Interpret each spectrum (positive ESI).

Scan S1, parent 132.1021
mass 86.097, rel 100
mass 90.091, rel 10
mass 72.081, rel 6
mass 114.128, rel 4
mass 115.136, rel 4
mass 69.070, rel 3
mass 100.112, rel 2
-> Neutral losses: C2H2O to 90.091, CH2O2 to 86.097. Small ions: 90.091 C4H12NO+, 86.097 C5H12N+, 72.081 C4H10N+. Formula: undetermined. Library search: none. Retention time: 9.2 min.

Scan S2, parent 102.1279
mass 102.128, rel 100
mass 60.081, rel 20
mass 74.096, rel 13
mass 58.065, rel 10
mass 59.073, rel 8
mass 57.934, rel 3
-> Neutral losses: C2H4 to 74.096, C3H6 to 60.081. Small ions: 74.096 C4H12N+, 60.081 C3H10N+, 58.065 C3H8N+. Formula: undetermined. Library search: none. Retention time: 9.2 min.

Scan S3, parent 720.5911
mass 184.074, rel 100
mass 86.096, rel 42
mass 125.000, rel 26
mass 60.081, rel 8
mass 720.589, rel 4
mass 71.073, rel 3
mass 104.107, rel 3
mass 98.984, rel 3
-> Small ions: 86.096 C5H12N+, 60.081 C3H10N+. Formula: undetermined. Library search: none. Retention time: 9.2 min.

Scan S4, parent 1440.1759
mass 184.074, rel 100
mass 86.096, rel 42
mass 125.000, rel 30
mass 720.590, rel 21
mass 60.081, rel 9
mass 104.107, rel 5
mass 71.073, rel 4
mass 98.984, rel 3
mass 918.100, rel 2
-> Small ions: 104.107 C5H14NO+, 86.096 C5H12N+, 60.081 C3H10N+. Formula: undetermined. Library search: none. Retention time: 9.2 min.

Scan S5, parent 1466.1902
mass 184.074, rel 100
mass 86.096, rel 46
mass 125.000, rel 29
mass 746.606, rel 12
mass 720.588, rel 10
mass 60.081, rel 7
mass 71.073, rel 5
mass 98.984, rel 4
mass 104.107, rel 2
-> Small ions: 86.096 C5H12N+, 60.081 C3H10N+. Formula: undetermined. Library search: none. Retention time: 9.3 min.

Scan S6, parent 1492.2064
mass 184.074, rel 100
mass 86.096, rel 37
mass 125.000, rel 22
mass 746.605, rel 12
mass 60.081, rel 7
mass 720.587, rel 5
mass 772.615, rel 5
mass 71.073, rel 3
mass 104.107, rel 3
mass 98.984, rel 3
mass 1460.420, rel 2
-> Small ions: 86.096 C5H12N+, 60.081 C3H10N+. Formula: undetermined. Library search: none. Retention time: 9.3 min.

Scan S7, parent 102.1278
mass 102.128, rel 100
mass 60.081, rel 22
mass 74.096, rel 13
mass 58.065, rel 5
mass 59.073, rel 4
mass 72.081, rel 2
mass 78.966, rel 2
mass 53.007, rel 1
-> Neutral losses: C2H4 to 74.096, C3H6 to 60.081. Small ions: 74.096 C4H12N+, 72.081 C4H10N+, 60.081 C3H10N+, 58.065 C3H8N+. Formula: undetermined. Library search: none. Retention time: 9.3 min.

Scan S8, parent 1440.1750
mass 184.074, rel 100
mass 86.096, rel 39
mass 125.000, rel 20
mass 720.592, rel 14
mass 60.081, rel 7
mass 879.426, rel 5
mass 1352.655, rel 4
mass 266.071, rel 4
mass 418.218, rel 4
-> Small ions: 86.096 C5H12N+, 60.081 C3H10N+. Formula: undetermined. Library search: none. Retention time: 9.3 min.

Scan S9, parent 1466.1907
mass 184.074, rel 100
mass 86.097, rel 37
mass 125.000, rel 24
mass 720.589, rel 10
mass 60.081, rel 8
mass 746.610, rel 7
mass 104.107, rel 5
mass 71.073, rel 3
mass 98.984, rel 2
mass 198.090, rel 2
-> Small ions: 104.107 C5H14NO+, 86.097 C5H12N+, 60.081 C3H10N+. Formula: undetermined. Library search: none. Retention time: 9.3 min.

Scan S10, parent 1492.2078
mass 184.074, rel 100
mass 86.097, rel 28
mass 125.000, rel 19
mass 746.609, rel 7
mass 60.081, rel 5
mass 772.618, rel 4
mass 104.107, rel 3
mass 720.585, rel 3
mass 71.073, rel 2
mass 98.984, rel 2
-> Small ions: 86.097 C5H12N+, 60.081 C3H10N+. Formula: undetermined. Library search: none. Retention time: 9.3 min.

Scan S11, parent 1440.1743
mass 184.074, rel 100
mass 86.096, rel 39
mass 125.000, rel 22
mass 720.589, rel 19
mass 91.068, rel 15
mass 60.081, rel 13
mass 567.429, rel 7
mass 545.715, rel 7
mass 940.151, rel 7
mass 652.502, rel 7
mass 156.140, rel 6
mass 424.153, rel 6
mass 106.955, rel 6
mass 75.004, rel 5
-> Small ions: 86.096 C5H12N+, 60.081 C3H10N+. Formula: undetermined. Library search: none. Retention time: 9.4 min.

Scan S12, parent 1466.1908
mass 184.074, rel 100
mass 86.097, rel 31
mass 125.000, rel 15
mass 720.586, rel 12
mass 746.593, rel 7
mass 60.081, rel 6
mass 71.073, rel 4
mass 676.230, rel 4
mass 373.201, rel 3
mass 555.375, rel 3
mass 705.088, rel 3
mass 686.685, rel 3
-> Small ions: 86.097 C5H12N+, 60.081 C3H10N+. Formula: undetermined. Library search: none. Retention time: 9.4 min.

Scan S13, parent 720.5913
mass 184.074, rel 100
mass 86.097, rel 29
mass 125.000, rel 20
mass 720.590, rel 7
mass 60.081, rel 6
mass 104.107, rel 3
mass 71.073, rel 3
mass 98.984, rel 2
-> Small ions: 86.097 C5H12N+, 60.081 C3H10N+. Formula: undetermined. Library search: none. Retention time: 9.4 min.

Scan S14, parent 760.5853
mass 184.074, rel 100, ion C12H10NO+
mass 86.097, rel 58, ion C5H12N+
mass 125.000, rel 32
mass 91.067, rel 12
mass 60.081, rel 12, ion C3H10N+
mass 453.928, rel 8
mass 149.029, rel 7
mass 84.074, rel 6
-> Likely formula C42H82NO8P ([M+H]+, ion C42H83NO8P+). Class: Glycerophospholipids. Retention time: 9.4 min.

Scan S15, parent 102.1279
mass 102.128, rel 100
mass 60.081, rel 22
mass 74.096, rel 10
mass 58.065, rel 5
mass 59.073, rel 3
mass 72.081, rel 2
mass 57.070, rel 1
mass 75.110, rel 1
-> Neutral losses: C2H4 to 74.096, C3H6 to 60.081. Small ions: 74.096 C4H12N+, 72.081 C4H10N+, 60.081 C3H10N+, 58.065 C3H8N+, 57.070 C4H9+. Formula: undetermined. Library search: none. Retention time: 9.4 min.

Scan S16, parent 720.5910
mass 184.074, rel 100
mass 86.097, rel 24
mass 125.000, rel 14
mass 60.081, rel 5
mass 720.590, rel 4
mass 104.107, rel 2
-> Small ions: 86.097 C5H12N+, 60.081 C3H10N+. Formula: undetermined. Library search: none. Retention time: 9.4 min.

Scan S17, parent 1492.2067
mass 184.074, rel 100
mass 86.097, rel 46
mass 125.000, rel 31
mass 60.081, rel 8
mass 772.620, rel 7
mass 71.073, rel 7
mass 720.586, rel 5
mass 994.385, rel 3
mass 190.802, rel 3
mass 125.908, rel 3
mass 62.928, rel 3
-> Small ions: 86.097 C5H12N+, 60.081 C3H10N+. Formula: undetermined. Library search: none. Retention time: 9.5 min.

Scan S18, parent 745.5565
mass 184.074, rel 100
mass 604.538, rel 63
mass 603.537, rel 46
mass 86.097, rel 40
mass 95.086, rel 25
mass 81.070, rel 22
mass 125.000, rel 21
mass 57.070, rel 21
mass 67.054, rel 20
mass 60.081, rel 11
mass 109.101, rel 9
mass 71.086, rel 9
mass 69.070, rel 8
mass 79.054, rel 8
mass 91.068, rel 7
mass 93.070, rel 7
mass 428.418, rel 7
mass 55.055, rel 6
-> Neutral losses: C2H8NO4P to 604.538. Small ions: 109.101 C8H13+, 95.086 C7H11+, 93.070 C7H9+, 86.097 C5H12N+, 81.070 C6H9+, 79.054 C6H7+, 71.086 C5H11+, 69.070 C5H9+, 67.054 C5H7+, 60.081 C3H10N+, 57.070 C4H9+. Formula: undetermined. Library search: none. Retention time: 9.5 min.

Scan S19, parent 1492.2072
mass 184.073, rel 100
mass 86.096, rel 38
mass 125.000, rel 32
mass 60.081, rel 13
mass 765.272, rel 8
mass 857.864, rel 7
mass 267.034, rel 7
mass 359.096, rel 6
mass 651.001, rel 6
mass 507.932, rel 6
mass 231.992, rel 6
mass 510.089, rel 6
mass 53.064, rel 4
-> Small ions: 86.096 C5H12N+, 60.081 C3H10N+. Formula: undetermined. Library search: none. Retention time: 9.5 min.

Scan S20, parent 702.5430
mass 339.289, rel 100, ion C24H37N+•
mass 55.055, rel 35, ion C4H7+
mass 69.070, rel 31, ion C5H9+
mass 67.054, rel 31, ion C5H7+
mass 95.086, rel 26, ion C7H11+
mass 81.070, rel 26, ion C6H9+
mass 364.259, rel 22, ion C18H39NO4P+
mass 83.086, rel 18, ion C6H11+
mass 57.070, rel 15, ion C4H9+
mass 93.070, rel 13, ion C7H9+
mass 57.034, rel 11, ion C3H5O+
mass 79.054, rel 10, ion C6H7+
mass 561.522, rel 10, ion C37H69O3+
mass 97.101, rel 9, ion C7H13+
mass 121.101, rel 7, ion C9H13+
mass 69.034, rel 7, ion C4H5O+
mass 107.086, rel 6, ion C8H11+
mass 71.085, rel 6, ion C5H11+
-> Tentative composition C39H77NO7P+. This ion alone may not settle the call. Retention time: 9.5 min.

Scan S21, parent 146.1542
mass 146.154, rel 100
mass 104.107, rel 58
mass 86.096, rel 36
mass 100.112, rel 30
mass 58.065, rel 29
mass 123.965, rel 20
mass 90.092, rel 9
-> Neutral losses: C3H6 to 104.107, C2H6O to 100.112, C4H8 to 90.092. Small ions: 86.096 C5H12N+, 58.065 C3H8N+. Formula: undetermined. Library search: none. Retention time: 9.5 min.

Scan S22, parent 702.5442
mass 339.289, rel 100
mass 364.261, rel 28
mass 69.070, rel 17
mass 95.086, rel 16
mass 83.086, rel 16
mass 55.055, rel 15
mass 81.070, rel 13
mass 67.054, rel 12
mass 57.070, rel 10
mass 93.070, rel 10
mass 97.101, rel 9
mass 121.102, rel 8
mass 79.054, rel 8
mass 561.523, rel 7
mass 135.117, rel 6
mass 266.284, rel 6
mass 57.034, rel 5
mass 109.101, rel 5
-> Small ions: 97.101 C7H13+, 95.086 C7H11+, 93.070 C7H9+, 83.086 C6H11+, 81.070 C6H9+, 79.054 C6H7+, 69.070 C5H9+, 67.054 C5H7+, 57.070 C4H9+, 55.055 C4H7+. Ranked ion formulas (unconfirmed): C39H76NO9+, score 0.25. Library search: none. Retention time: 9.6 min.

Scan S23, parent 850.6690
mass 184.074, rel 100, ion C12H10NO+
mass 86.097, rel 42, ion C5H12N+
mass 125.000, rel 21
mass 850.663, rel 14, ion C50H93NO7P+ precursor
mass 60.081, rel 12, ion C3H10N+
mass 691.557, rel 5, ion C39H80O7P+
mass 260.194, rel 5
mass 207.144, rel 5
mass 108.845, rel 4
mass 122.052, rel 4
-> Probably PC O-42:5, C50H92NO7P, as [M+H]+. Retention time: 9.6 min.

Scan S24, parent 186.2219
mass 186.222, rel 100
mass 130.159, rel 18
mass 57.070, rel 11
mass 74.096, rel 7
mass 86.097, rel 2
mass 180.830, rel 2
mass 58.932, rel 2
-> Neutral losses: C4H8 to 130.159. Small ions: 74.096 C4H12N+, 57.070 C4H9+. Formula: undetermined. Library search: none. Retention time: 9.6 min.

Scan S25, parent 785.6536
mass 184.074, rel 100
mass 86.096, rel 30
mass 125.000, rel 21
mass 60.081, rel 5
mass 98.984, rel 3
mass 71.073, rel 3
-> Small ions: 86.096 C5H12N+, 60.081 C3H10N+. Formula: undetermined. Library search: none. Retention time: 9.6 min.

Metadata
Organism or sample type: Homo sapiens
MS platform: Q Exactive
Treatment: before Trikafta
Clinical group: cystic fibrosis
Dataset: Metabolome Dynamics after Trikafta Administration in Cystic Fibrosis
